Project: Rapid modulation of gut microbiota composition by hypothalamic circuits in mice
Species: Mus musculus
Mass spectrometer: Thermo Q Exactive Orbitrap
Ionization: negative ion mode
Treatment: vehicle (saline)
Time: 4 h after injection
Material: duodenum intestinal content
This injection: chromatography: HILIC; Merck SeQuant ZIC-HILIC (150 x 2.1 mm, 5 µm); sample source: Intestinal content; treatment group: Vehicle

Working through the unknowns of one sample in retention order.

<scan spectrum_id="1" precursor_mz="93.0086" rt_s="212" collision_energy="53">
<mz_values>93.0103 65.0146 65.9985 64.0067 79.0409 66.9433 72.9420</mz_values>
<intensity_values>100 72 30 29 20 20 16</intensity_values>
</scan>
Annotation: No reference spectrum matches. No confident formula. Precursor loses HCN to 65.9985, CO to 65.0146.

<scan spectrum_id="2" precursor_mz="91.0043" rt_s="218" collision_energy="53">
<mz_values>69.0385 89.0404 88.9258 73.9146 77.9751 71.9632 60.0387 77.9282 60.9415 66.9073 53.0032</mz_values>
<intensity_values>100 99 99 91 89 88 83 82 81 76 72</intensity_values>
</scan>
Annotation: Likely inorganic or metal-containing ion. Confidence 0.65.

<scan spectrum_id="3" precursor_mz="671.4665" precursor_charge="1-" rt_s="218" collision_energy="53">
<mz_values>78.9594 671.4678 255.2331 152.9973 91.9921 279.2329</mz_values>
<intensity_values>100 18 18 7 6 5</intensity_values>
<label>"O3P-" "precursor" "C16H31O2-" "" "" "C18H31O2-"</label>
</scan>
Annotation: Ion C37H68O8P-, likely [M-H]- of C37H69O8P; structure open. Likely class: Glycerophospholipids. Confidence 0.88.
